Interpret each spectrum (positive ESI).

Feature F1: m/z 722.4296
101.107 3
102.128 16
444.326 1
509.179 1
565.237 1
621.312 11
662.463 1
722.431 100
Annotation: Small ions: 102.128 C6H16N+, 101.107 C5H13N2+. Retention 4.9 min.

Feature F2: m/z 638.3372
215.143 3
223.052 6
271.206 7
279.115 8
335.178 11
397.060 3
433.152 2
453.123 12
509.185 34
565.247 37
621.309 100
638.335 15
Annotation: Best ion formula, uncertain: C33H54NO7P2+. Retention 4.8 min.
Peaks: 223.052 C11H12O3P+; 271.206 C19H27O+; 279.115 C15H20O3P+; 453.123 C21H27O7P2+; 509.185 C25H35O7P2+; 565.247 C29H43O7P2+; 621.309 C33H51O7P2+; 638.335 C33H54NO7P2+ (precursor)
Structure candidates for C33H50O7P2 [M+NH4]+, most likely first: CC(C)(C)c1ccc(OP2OCC3(CO2)COP(=O)(Oc2ccc(C(C)(C)C)cc2C(C)(C)C)OC3)c(C(C)(C)C)c1: 39%; other: 61%

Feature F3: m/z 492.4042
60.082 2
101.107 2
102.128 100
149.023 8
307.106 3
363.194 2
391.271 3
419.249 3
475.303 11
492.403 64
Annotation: Best ion formula, uncertain: C30H54NO4+. This spectrum alone may not be enough to confirm it. Retention 3.5 min.
Peaks: 149.023 C8H5O3+; 492.403 C30H54NO4+ (precursor)

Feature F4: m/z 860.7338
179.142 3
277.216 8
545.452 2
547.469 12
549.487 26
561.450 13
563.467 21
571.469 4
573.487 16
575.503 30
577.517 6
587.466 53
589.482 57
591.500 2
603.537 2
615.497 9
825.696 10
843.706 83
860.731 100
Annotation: Best ion formula, uncertain: C53H98NO7+. Retention 9.1 min.
Peaks: 277.216 C18H29O2+; 547.469 C35H63O4+; 549.487 C35H65O4+; 561.450 C35H61O5+; 563.467 C35H63O5+; 571.469 C37H63O4+; 573.487 C37H65O4+; 575.503 C37H67O4+; 577.517 C37H69O4+; 587.466 C37H63O5+; 589.482 C37H65O5+; 615.497 C39H67O5+; 825.696 C53H93O6+; 843.706 C53H95O7+; 860.731 C53H98NO7+ (precursor)

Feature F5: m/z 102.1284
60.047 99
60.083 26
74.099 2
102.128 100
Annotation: Best ion formula, uncertain: C6H16N+. Retention 5.0 min.

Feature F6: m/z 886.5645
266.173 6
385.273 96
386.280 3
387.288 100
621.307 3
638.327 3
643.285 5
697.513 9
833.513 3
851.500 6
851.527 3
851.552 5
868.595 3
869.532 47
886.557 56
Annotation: C50H81NO10P+; most likely C50H77O10P as [M+NH4]+. No structure assigned. A better scan would help confirm this. Retention 4.7 min.
Peaks: 387.288 C25H39O3+; 869.532 C50H78O10P+; 886.557 C50H81NO10P+ (precursor)

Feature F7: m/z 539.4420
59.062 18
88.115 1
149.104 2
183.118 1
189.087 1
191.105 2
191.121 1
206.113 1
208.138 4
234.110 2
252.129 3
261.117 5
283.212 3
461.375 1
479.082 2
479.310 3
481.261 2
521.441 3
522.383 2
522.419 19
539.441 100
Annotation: Composition C31H59N2O5+; not identified further. Another ion of the same compound would help confirm this. Retention 5.2 min.

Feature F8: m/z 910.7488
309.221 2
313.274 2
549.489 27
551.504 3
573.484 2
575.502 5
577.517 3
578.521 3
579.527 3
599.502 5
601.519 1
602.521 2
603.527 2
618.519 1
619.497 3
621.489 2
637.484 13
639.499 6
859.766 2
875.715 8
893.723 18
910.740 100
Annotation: Neutral losses: NH3 to 893.723, H2O + NH3 to 875.715. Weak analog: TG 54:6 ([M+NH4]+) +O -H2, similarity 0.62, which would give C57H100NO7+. Retention 9.3 min.

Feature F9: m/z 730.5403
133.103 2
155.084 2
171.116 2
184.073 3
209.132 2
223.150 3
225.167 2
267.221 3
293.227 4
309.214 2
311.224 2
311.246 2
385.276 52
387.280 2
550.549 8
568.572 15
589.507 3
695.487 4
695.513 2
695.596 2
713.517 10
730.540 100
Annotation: Best ion formula, uncertain: C47H72NO5+. Retention 6.9 min.
Peaks: 293.227 C22H29+; 713.517 C47H69O5+; 730.540 C47H72NO5+ (precursor)

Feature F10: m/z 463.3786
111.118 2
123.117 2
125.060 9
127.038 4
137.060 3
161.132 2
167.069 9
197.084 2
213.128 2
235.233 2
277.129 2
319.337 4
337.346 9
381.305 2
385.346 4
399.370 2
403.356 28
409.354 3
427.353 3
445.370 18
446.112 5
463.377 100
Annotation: Neutral losses: H2O to 445.370, C2H4O2 to 403.356. Small ions: 161.132 C12H17+, 123.117 C9H15+. Retention 3.6 min.

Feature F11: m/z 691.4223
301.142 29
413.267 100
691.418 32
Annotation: Best ion formula, uncertain: C40H60NaO8+. A better scan would help confirm this. Retention 3.3 min.

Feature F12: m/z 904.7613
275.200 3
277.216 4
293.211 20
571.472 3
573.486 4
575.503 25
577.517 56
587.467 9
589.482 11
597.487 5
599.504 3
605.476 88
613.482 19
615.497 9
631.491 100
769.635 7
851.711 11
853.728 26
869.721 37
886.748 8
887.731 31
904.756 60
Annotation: Best ion formula, uncertain: C55H102NO8+. Retention 8.9 min.
Peaks: 277.216 C18H29O2+; 293.211 C18H29O3+; 573.486 C37H65O4+; 575.503 C37H67O4+; 577.517 C37H69O4+; 587.467 C37H63O5+; 589.482 C37H65O5+; 605.476 C37H65O6+; 615.497 C39H67O5+; 631.491 C39H67O6+; 851.711 C55H95O6+; 869.721 C55H97O7+; 886.748 C55H100NO7+; 887.731 C55H99O8+; 904.756 C55H102NO8+ (precursor)

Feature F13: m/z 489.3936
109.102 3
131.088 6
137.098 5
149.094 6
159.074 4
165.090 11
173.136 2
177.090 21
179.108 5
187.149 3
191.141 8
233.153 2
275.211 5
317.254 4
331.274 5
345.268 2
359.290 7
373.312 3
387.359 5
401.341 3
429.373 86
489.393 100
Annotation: Best ion formula, uncertain: C31H53O4+. Likely class: Prenol lipids. A better scan would help confirm this. Retention 5.8 min.
Peaks: 109.102 C8H13+; 165.090 C10H13O2+; 179.108 C11H15O2+; 429.373 C29H49O2+; 489.393 C31H53O4+ (precursor)

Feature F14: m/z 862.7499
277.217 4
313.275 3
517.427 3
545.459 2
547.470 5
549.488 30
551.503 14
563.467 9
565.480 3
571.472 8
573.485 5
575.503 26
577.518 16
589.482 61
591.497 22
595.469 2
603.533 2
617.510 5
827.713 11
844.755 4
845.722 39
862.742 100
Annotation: Neutral losses: NH3 to 845.722, H2O + NH3 to 827.713. Retention 9.4 min.

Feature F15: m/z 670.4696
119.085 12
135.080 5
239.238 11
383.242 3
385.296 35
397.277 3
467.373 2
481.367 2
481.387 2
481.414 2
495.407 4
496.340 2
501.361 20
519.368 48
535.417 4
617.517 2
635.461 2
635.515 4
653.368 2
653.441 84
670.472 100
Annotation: Best ion formula, uncertain: C40H64NO7+. Retention 5.1 min.
Peaks: 119.085 C9H11+; 135.080 C9H11O+; 239.238 C16H31O+; 385.296 C22H41O5+; 519.368 C31H51O6+; 653.441 C40H61O7+; 670.472 C40H64NO7+ (precursor)

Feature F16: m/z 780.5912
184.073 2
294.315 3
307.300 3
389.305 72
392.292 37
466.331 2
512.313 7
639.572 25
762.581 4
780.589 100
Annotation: A weak lead: PE O-40:5, C45H82NO7P, [M+H]+. Retention 7.7 min.
Peaks: 307.300 C21H39O+; 389.305 C25H41O3+; 512.313 C27H47NO6P+; 639.572 C43H75O3+; 762.581 C45H81NO6P+; 780.589 C45H83NO7P+ (precursor)

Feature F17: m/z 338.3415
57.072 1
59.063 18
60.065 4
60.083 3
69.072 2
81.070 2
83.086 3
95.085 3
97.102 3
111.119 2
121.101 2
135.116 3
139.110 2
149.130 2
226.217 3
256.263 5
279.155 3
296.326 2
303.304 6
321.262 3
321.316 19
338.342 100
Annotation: A weak lead: FA 22:1 amide, C22H43NO, [M+H]+. Retention 3.5 min.
Peaks: 81.070 C6H9+; 83.086 C6H11+; 95.085 C7H11+; 97.102 C7H13+; 121.101 C9H13+; 135.116 C10H15+; 226.217 C14H28NO+; 256.263 C16H34NO+; 303.304 C22H39+; 321.316 C22H41O+; 338.342 C22H44NO+ (precursor)

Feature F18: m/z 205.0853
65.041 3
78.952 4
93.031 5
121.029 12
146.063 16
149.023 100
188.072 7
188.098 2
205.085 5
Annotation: Likely Monobutyl phthalate, CCCCOC(=O)c1ccccc1C(=O)O or a close isomer (C12H14O4, [M+H-H2O]+). Retention 7.3 min.
Peaks: 121.029 C7H5O2+; 149.023 C8H5O3+; 205.085 C12H13O3+ (precursor)
Structure candidates for C12H14O4 [M+H-H2O]+, most likely first: Monobutyl phthalate, CCCCOC(=O)c1ccccc1C(=O)O: 38%; other: 62%

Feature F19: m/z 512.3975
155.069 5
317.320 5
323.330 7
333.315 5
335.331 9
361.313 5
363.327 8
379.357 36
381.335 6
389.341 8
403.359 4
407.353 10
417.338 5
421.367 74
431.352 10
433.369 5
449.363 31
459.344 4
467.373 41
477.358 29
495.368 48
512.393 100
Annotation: C29H54NO6+; most likely C29H50O6 as [M+NH4]+. No structure assigned. Retention 3.8 min.
Peaks: 317.320 C23H41+; 323.330 C22H43O+; 333.315 C23H41O+; 335.331 C23H43O+; 363.327 C24H43O2+; 379.357 C25H47O2+; 381.335 C24H45O3+; 389.341 C26H45O2+; 403.359 C27H47O2+; 407.353 C26H47O3+; 417.338 C27H45O3+; 421.367 C27H49O3+; 431.352 C28H47O3+; 433.369 C28H49O3+; 449.363 C28H49O4+; 467.373 C28H51O5+; 477.358 C29H49O5+; 495.368 C29H51O6+; 512.393 C29H54NO6+ (precursor)

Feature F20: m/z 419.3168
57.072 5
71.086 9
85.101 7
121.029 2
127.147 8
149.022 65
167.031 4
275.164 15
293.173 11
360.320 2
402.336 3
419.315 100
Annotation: Likely Diisononyl phthalate, CC(C)CCCCCCOC(=O)c1ccccc1C(=O)OCCCCCCC(C)C or a close isomer (C26H42O4, [M+H]+). Likely class: Benzene and substituted derivatives. Retention 4.4 min.
Peaks: 71.086 C5H11+; 85.101 C6H13+; 149.022 C8H5O3+; 275.164 C17H23O3+; 293.173 C17H25O4+; 419.315 C26H43O4+ (precursor)
Structure candidates for C26H42O4 [M+H]+, most likely first: Diisononyl phthalate, CC(C)CCCCCCOC(=O)c1ccccc1C(=O)OCCCCCCC(C)C: 76%; Bis(3,5,5-trimethylhexyl) phthalate, CC(CCOC(=O)c1ccccc1C(=O)OCCC(C)CC(C)(C)C)CC(C)(C)C: 8%; other: 16%

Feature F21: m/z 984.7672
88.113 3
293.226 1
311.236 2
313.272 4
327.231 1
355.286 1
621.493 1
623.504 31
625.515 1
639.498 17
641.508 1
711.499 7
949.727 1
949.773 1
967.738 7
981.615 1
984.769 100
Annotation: Neutral losses: NH3 to 967.738. Small ions: 88.113 C5H14N+. Retention 9.5 min.

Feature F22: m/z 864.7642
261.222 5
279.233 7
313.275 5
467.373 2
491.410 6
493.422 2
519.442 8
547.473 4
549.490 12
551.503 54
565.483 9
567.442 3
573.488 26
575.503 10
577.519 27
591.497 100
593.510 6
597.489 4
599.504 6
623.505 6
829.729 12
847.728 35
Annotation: Best ion formula, uncertain: C53H102NO7+. Retention 9.6 min.
Peaks: 261.222 C18H29O+; 279.233 C18H31O2+; 313.275 C19H37O3+; 491.410 C31H55O4+; 519.442 C33H59O4+; 547.473 C35H63O4+; 549.490 C35H65O4+; 551.503 C35H67O4+; 565.483 C35H65O5+; 575.503 C37H67O4+; 577.519 C37H69O4+; 591.497 C37H67O5+; 593.510 C37H69O5+; 829.729 C53H97O6+

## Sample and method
Organism or sample type: Mus musculus
Genotype: wild type
Medium: high fat diet for 10 weeks
Method: QTOF positive mode
Material: liver
Project: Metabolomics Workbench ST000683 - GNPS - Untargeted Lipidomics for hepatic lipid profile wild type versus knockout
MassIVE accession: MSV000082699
